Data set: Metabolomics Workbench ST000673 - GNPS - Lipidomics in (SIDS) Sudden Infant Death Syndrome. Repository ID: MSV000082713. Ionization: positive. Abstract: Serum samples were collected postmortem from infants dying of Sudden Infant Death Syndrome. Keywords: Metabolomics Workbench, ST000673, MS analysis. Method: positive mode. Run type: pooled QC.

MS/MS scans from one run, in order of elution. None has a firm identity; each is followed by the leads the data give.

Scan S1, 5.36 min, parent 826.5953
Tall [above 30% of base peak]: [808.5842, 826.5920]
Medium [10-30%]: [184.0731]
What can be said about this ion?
Likely formula C46H84NO9P ([M+H]+, ion C46H85NO9P+). Likely class: Glycerophospholipids. Estimated probability 0.84.
Assigned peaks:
- 184.0731: C5H15NO4P+
- 808.5842: C46H83NO8P+ (loss of H2O)
- 826.5920: precursor

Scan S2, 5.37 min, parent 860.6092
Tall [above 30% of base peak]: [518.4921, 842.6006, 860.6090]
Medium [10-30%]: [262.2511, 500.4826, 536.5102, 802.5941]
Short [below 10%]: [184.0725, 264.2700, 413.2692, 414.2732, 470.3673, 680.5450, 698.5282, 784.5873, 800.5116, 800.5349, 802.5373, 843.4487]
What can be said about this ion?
A weak lead: Hex2Cer 34:2;O2, C46H85NO13, [M+H]+. Estimated probability 0.80.
Assigned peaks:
- 264.2700: C18H34N+
- 413.2692: C26H37O4+
- 414.2732: C18H40NO9+
- 500.4826: C34H62NO+
- 518.4921: C34H64NO2+
- 802.5373: C42H76NO13+ (loss of C4H10)
- 842.6006: C46H84NO12+ (loss of H2O)
- 860.6090: precursor

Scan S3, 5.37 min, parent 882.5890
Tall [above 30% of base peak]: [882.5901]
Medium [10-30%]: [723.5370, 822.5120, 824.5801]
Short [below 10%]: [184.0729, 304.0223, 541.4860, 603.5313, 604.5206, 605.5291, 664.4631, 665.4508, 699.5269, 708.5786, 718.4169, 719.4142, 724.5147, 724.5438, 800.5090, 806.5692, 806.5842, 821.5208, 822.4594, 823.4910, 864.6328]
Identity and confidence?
A weak lead: Hex2Cer 34:2;O2, C46H85NO13, [M+Na]+. Another ion of the same compound would help confirm this. Estimated probability 0.76.
Assigned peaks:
- 184.0729: C10H11NNaO+
- 603.5313: C37H72NaO4+
- 605.5291: C40H70NaO2+
- 724.5147: C44H70NO7+
- 800.5090: C40H75NNaO13+ (loss of C6H10)
- 806.5692: C42H80NO13+ (loss of C4H5Na)
- 806.5842: C46H80NO10+ (loss of H5NaO3)
- 882.5901: precursor

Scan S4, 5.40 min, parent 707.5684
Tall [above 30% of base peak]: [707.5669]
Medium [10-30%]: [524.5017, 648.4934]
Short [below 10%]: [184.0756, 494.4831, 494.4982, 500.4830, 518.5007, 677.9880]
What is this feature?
Losses from the precursor: C3H9N to 648.4934. Tentative formulas, best first: C38H80N2O7P+ (score 0.20, explains 93%).

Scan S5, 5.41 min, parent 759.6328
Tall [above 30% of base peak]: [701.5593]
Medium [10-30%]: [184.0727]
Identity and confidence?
Likely formula C43H87N2O6P ([M+H]+, ion C43H88N2O6P+). Estimated probability 0.78.
Assigned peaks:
- 184.0727: C5H15NO4P+
- 701.5593: C39H78N2O6P+ (loss of C4H10)

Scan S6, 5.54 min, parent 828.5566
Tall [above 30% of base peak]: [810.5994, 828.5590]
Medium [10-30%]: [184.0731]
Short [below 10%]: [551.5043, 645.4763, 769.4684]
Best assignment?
Ion formula probably C48H79NO8P+.

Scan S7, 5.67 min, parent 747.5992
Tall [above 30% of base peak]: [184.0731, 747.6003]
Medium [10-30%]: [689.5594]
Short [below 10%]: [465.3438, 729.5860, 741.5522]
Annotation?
Probably SM 36:1;O3, C41H83N2O7P, as [M+H]+. Estimated probability 0.75.
Assigned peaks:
- 184.0731: C5H15NO4P+
- 689.5594: C38H78N2O6P+ (loss of C3H6O)
- 747.6003: precursor

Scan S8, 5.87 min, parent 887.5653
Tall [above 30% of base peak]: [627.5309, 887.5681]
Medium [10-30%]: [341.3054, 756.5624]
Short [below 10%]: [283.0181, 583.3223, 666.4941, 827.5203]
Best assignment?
Probably PI 38:4, C47H83O13P, as [M+H]+. Estimated probability 0.84.
Assigned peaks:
- 341.3054: C21H41O3+
- 887.5681: precursor

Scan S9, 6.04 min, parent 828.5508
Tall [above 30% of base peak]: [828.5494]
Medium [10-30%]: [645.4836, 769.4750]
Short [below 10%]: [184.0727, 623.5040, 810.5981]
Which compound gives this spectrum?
Likely formula C46H80NO8P ([M+Na]+, ion C46H80NNaO8P+). Likely class: Glycerophospholipids. Estimated probability 0.87.
Assigned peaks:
- 769.4750: C43H71NaO8P+ (loss of C3H9N)
- 828.5494: precursor

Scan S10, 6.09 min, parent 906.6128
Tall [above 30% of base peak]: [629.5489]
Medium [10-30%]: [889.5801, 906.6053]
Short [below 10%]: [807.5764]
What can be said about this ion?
Likely formula C47H85O13P ([M+NH4]+, ion C47H89NO13P+). Likely class: Glycerophospholipids. Estimated probability 0.82.
Assigned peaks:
- 629.5489: C41H73O4+
- 889.5801: C47H86O13P+ (loss of NH3)
- 906.6053: precursor

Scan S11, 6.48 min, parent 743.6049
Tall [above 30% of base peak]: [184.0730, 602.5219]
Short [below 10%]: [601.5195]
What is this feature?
Ion formula probably C42H84N2O6P+. A better scan would help confirm this.

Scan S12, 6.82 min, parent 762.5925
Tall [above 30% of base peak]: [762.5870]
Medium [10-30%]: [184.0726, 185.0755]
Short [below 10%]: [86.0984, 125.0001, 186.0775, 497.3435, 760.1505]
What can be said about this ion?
A weak lead: PC 34:1, C42H82NO8P, [M+H]+. What was isolated is the M+2 isotope of that ion. Estimated probability 0.62.

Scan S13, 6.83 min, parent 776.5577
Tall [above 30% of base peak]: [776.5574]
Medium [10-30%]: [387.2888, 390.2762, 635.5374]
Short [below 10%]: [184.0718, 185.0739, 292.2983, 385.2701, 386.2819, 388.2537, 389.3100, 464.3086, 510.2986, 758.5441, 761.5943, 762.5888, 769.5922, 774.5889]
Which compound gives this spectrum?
The ion is C45H79NO7P+. Estimated probability 0.99.
Assigned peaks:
- 386.2819: C21H41NO3P+
- 387.2888: C25H39O3+
- 390.2762: C20H41NO4P+
- 510.2986: C27H45NO6P+
- 776.5574: precursor

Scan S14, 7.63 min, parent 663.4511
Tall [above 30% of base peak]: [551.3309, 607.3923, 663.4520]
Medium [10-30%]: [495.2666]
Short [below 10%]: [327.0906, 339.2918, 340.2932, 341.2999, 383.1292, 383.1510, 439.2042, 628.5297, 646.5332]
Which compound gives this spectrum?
[M+H]+ of C42H63O4P, probably Tris(2,4-di-tert-butylphenyl)phosphate, CC(C)(C)c1ccc(OP(=O)(Oc2ccc(C(C)(C)C)cc2C(C)(C)C)Oc2ccc(C(C)(C)C)cc2C(C)(C)C)c(C(C)(C)C)c1. Likely class: Organic phosphoric acids and derivatives. Estimated probability 0.78.
Candidates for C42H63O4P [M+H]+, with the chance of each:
- Tris(2,4-di-tert-butylphenyl)phosphate, CC(C)(C)c1ccc(OP(=O)(Oc2ccc(C(C)(C)C)cc2C(C)(C)C)Oc2ccc(C(C)(C)C)cc2C(C)(C)C)c(C(C)(C)C)c1, p=0.78
- tris(3,5-ditert-butylphenyl) phosphate, CC(C)(C)c1cc(OP(=O)(Oc2cc(C(C)(C)C)cc(C(C)(C)C)c2)Oc2cc(C(C)(C)C)cc(C(C)(C)C)c2)cc(C(C)(C)C)c1, p=0.04
- something else, p=0.18
Assigned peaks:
- 439.2042: C26H32O4P+
- 495.2666: C30H40O4P+
- 551.3309: C34H48O4P+
- 607.3923: C38H56O4P+ (loss of C4H8)
- 663.4520: precursor

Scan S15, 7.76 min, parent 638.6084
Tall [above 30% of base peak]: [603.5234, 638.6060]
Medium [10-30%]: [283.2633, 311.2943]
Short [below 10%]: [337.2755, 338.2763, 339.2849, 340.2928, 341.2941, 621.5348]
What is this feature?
Ion formula probably C40H80NO4+. A better scan would help confirm this.
